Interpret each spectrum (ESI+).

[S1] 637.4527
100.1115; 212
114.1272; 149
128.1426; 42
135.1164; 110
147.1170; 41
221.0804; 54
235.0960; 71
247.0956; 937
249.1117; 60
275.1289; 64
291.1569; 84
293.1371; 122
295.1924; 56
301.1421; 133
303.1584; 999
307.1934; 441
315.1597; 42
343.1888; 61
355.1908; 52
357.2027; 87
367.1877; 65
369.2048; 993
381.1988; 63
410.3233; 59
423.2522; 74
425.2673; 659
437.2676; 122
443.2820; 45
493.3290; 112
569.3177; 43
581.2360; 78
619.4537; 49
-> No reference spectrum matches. Formula: undetermined. Small ions: 135.1164 C10H15+, 114.1272 C7H16N+, 100.1115 C6H14N+. tR 9.3 min.

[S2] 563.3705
355.2009; 74
371.2608; 51
427.2588; 105
439.2629; 170
477.3926; 66
479.3489; 68 [C32H47O3+]
493.3945; 51
494.5238; 68
495.3435; 999 [C32H47O4+]
527.3771; 45
544.6741; 66
545.3973; 361
-> Best ion formula, uncertain: C36H51O5+. This ion alone may not settle the call. tR 9.3 min.

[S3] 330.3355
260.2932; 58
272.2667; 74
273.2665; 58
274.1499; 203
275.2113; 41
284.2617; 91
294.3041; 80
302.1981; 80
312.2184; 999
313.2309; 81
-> Best ion formula, uncertain: C20H44NO2+. tR 9.3 min.

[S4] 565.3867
133.1008; 47 [C10H13+]
219.1012; 69 [C13H15O3+]
223.0964; 62 [C12H15O4+]
235.0962; 143 [C13H15O4+]
283.1320; 78 [C18H19O3+]
287.1270; 49 [C17H19O4+]
289.1429; 220 [C17H21O4+]
291.1587; 216 [C17H23O4+]
293.1373; 48 [C16H21O5+]
301.1428; 142 [C18H21O4+]
307.1529; 89 [C17H23O5+]
337.1795; 42 [C22H25O3+]
339.1945; 121 [C22H27O3+]
343.1894; 59 [C21H27O4+]
355.1898; 263 [C22H27O4+]
357.2053; 333 [C22H29O4+]
373.2002; 999 [C22H29O5+]
411.2517; 97 [C26H35O4+]
423.2521; 151 [C27H35O4+]
429.2621; 47 [C26H37O5+]
441.2631; 209 [C27H37O5+]
479.3148; 48 [C31H43O4+]
497.3260; 99 [C31H45O5+]
565.3823; 81 [precursor]
-> Best ion formula, uncertain: C36H53O5+. Likely class: Prenol lipids. tR 9.3 min.

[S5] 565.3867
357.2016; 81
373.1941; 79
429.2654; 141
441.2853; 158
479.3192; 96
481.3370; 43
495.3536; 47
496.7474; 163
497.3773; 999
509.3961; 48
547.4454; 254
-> Best ion formula, uncertain: C36H53O5+. This scan alone may not settle the call. tR 9.3 min.

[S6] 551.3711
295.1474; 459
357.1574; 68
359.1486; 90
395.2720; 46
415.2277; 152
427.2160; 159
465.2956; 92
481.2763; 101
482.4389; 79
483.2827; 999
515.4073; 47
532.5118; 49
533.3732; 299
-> Best ion formula, uncertain: C35H51O5+. This scan alone may not settle the call. Some main peaks are unassigned, so the spectrum may be mixed. tR 9.3 min.

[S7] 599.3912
95.0850; 292 [C7H11+]
105.0695; 168 [C8H9+]
107.0856; 227 [C8H11+]
109.1005; 311 [C8H13+]
121.1006; 223 [C9H13+]
123.1167; 199 [C9H15+]
133.1007; 240 [C10H13+]
135.1164; 366 [C10H15+]
137.1321; 169 [C10H17+]
147.1168; 224 [C11H15+]
161.1330; 204
203.1793; 245 [C15H23+]
221.0804; 171 [C12H13O4+]
223.0959; 249 [C12H15O4+]
235.0955; 220 [C13H15O4+]
256.2632; 219
275.1271; 330 [C16H19O4+]
289.1424; 320 [C17H21O4+]
291.1582; 385 [C17H23O4+]
293.1380; 861 [C16H21O5+]
305.1367; 208 [C17H21O5+]
307.1529; 999 [C17H23O5+]
311.1476; 330 [C16H23O6+]
321.1082; 286
343.1887; 288 [C21H27O4+]
355.1912; 276
359.1817; 212
361.1992; 486 [C21H29O5+]
373.2004; 427 [C22H29O5+]
379.1824; 167
411.2528; 209 [C26H35O4+]
429.2613; 201 [C26H37O5+]
497.3264; 260
513.3216; 264
531.3350; 242
581.3871; 360
-> C36H55O7+; most likely C36H54O7 as [M+H]+. No structure assigned. tR 9.3 min.

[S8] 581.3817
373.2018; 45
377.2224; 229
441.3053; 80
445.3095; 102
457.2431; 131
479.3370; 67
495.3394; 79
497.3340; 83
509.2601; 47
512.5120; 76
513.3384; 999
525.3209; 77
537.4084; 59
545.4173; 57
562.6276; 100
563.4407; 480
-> Best ion formula, uncertain: C36H53O6+. This scan alone may not settle the call. tR 9.4 min.

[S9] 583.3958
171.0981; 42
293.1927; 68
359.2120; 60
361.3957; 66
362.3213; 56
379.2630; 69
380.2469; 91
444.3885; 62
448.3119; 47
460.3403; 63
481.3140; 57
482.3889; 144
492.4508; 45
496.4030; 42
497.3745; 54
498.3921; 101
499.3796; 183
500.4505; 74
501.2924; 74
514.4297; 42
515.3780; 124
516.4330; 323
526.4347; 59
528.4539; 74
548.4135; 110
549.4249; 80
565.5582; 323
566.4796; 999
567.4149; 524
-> Ion formula C36H55O6+; adduct and structure open. This scan alone may not settle the call. Some main peaks are unassigned, so the spectrum may be mixed. tR 9.4 min.

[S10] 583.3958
93.0695; 153 [C7H9+]
95.0851; 235 [C7H11+]
97.1006; 192 [C7H13+]
107.0852; 269 [C8H11+]
109.1008; 289 [C8H13+]
121.1011; 193 [C9H13+]
125.0957; 526 [C8H13O+]
133.1005; 143 [C10H13+]
135.1165; 365 [C10H15+]
149.1324; 165 [C11H17+]
153.0907; 152 [C9H13O2+]
171.1013; 673 [C9H15O3+]
219.1369; 187 [C14H19O2+]
221.0803; 156 [C12H13O4+]
223.0959; 158 [C12H15O4+]
235.0956; 192 [C13H15O4+]
237.1481; 141 [C14H21O3+]
239.0908; 298 [C12H15O5+]
275.1271; 190 [C16H19O4+]
277.1432; 217 [C16H21O4+]
289.1426; 410 [C17H21O4+]
291.1585; 447 [C17H23O4+]
293.1387; 141
295.1534; 217 [C16H23O5+]
305.1378; 145 [C17H21O5+]
307.1532; 941 [C17H23O5+]
327.2166; 158 [C18H31O5+]
341.1754; 178
343.1897; 406 [C21H27O4+]
345.2043; 210 [C21H29O4+]
357.2042; 287 [C22H29O4+]
361.1999; 999 [C21H29O5+]
373.1993; 479 [C22H29O5+]
379.2094; 295 [C21H31O6+]
391.2100; 424 [C22H31O6+]
395.2549; 157
-> Best ion formula, uncertain: C36H55O6+. tR 9.4 min.

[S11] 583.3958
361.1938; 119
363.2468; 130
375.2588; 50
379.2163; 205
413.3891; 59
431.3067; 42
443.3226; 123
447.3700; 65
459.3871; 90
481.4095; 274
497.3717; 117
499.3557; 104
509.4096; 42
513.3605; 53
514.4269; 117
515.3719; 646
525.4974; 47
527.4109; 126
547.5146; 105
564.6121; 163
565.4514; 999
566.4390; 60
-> Best ion formula, uncertain: C36H55O6+. This scan alone may not settle the call. Some main peaks are unassigned, so the spectrum may be mixed. tR 9.4 min.

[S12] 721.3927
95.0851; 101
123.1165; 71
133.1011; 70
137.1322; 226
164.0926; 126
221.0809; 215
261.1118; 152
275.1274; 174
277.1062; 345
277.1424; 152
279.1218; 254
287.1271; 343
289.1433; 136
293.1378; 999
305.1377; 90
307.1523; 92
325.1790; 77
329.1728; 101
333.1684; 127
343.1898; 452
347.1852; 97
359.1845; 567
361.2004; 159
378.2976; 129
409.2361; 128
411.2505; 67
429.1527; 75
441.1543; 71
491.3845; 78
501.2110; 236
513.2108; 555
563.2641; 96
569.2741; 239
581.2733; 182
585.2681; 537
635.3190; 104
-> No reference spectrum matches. Formula candidates: C42H57O10+ (100% of fragment height). Top candidate: [M+H]+ of C42H56O10. If C42H57O10+: peaks explained: 635.3190 C37H47O9+, 585.2681 C32H41O10+, 581.2733 C33H41O9+, 569.2741 C32H41O9+, 563.2641 C33H39O8+, 513.2108 C28H33O9+, 501.2110 C27H33O9+, 441.1543 C24H25O8+, 429.1527 C23H25O8+, 411.2505 C26H35O4+, 409.2361 C26H33O4+, 361.2004 C21H29O5+, 359.1845 C21H27O5+, 347.1852 C20H27O5+, 343.1898 C21H27O4+, 333.1684 C19H25O5+, 329.1728 C20H25O4+, 325.1790 C21H25O3+, 307.1523 C17H23O5+, 305.1377 C17H21O5+, 293.1378 C16H21O5+, 289.1433 C17H21O4+, 287.1271 C17H19O4+, 279.1218 C15H19O5+, 277.1424 C16H21O4+, 277.1062 C15H17O5+, 275.1274 C16H19O4+, 261.1118 C15H17O4+, 221.0809 C12H13O4+, 137.1322 C10H17+, 133.1011 C10H13+, 123.1165 C9H15+, 95.0851 C7H11+. tR 9.4 min.

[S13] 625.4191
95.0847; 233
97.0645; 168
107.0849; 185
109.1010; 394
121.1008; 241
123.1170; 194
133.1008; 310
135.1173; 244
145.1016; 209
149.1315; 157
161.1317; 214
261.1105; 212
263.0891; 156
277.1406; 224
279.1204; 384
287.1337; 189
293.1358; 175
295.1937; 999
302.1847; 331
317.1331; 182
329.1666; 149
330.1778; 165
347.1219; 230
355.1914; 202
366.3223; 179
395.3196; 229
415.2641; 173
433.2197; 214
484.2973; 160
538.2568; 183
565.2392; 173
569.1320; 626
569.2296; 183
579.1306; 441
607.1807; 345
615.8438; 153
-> Best ion formula, uncertain: C37H57N2O6+. tR 9.4 min.

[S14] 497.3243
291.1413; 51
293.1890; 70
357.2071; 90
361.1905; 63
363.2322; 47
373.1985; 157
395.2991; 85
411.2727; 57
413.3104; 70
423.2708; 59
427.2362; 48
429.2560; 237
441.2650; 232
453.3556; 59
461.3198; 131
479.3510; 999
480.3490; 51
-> Ion formula C31H45O5+; adduct and structure open. This scan alone may not settle the call. Some main peaks are unassigned, so the spectrum may be mixed. tR 9.4 min.

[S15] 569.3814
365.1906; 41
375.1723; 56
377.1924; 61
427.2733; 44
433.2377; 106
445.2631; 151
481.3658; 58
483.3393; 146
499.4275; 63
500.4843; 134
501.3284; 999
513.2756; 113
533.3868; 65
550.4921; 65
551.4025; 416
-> Ion formula C35H53O6+; adduct and structure open. This scan alone may not settle the call. Some main peaks are unassigned, so the spectrum may be mixed. tR 9.4 min.

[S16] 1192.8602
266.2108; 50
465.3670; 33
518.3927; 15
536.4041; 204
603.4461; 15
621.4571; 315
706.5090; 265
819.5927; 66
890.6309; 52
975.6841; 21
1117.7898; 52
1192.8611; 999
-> C61H114N11O12+; most likely C61H113N11O12 as [M+H]+. No structure assigned. tR 9.4 min.

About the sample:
Source given for the study: soil microbial community
MS platform: LTQ Orbitrap Velos Pro
This injection: method: LC-MS/MS positive mode, reversed-phase lipidomics; time: 30 min after wet-up; treatment: rewetting with water to 19% gravimetric water; material: arid grassland soil
Project: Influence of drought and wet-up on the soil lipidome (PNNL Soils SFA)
